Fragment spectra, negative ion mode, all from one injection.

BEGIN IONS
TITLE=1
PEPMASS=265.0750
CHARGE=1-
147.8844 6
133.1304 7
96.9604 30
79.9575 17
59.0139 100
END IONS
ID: Best ion formula, uncertain: C10H17O6S-. A better scan would help confirm this. Retention 0.0 min. Collision energy 77.
Assigned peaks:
- 96.9604 = HO4S-
- 59.0139 = C2H3O2-

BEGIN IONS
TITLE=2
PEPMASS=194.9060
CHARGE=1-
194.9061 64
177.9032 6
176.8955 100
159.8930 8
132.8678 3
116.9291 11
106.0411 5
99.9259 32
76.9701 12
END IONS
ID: Reads as inorganic or metal-containing ion. Retention 0.0 min. Collision energy 77.

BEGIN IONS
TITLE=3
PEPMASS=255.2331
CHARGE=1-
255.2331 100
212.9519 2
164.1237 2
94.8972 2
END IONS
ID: Ion formula C16H31O2-; adduct and structure open. Retention 0.0 min. Collision energy 77.

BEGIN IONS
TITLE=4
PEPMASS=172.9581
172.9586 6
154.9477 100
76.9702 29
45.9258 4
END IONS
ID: Ion formula C2H5O5S2-; adduct and structure open. A better scan would help confirm this. Retention 0.1 min. Collision energy 77.
Assigned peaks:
- 172.9586 = C2H5O5S2- precursor
- 154.9477 = C2H3O4S2- (loss of H2O)
- 76.9702 = CHO2S- (loss of CH4O3S)

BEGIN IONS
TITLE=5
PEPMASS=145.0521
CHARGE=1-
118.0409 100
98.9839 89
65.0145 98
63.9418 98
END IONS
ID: Ion C7H5N4-, likely [M-H]- of C7H6N4; structure open. Retention 0.1 min. Collision energy 77.
Structure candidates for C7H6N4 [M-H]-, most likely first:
- 0.12 2-(1H-pyrazol-5-yl)pyrazine, c1cnc(-c2ccn[nH]2)cn1
- 0.07 3,5,8,10-tetrazatricyclo[6.2.1.02,6]undeca-1,3,6,9-tetraene, C1=NC2=c3nc[nH]c3=CN1C2
- 0.03 2-(1H-pyrazol-4-yl)pyrazine, c1cnc(-c2cn[nH]c2)cn1
- 0.78 not listed
Assigned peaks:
- 118.0409 = C6H4N3- (loss of HCN)
- 65.0145 = C3HN2- (loss of C4H4N2)

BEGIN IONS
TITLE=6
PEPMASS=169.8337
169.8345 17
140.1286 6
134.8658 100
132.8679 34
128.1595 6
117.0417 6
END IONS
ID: Reads as inorganic or metal-containing ion. Retention 0.1 min. Collision energy 77.

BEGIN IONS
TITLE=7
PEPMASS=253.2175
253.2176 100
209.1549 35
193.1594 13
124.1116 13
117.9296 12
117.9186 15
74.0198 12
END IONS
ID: A weak lead: FA 16:1, C16H30O2, [M-H]-. Retention 0.1 min. Collision energy 77.

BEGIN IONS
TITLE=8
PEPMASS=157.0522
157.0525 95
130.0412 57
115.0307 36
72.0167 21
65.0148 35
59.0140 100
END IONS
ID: Ion C8H5N4-, likely [M-H]- of C8H6N4; structure open. The spectrum may be mixed. Retention 0.1 min. Collision energy 77.
Structure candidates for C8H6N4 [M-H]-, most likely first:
- 0.05 [3-(cyanoamino)phenyl]cyanamide, N#CNc1cccc(NC#N)c1
- 0.05 [2-(cyanoamino)phenyl]cyanamide, N#CNc1ccccc1NC#N
- 0.05 quinoxaline-2,3-diimine, N=C1N=c2ccccc2=NC1=N
- 0.04 [4-(cyanoamino)phenyl]cyanamide, N#CNc1ccc(NC#N)cc1
- 0.81 not listed
Assigned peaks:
- 157.0525 = C8H5N4- precursor
- 130.0412 = C7H4N3- (loss of HCN)
- 65.0148 = C3HN2- (loss of C5H4N2)

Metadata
Acquired on: Thermo Orbitrap Exploris 240
Preparation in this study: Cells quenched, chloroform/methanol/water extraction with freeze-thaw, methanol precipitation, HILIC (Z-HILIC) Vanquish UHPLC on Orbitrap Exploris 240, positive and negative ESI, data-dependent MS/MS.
Run type: pooled QC
Sample: material: Bacterial cells
Project: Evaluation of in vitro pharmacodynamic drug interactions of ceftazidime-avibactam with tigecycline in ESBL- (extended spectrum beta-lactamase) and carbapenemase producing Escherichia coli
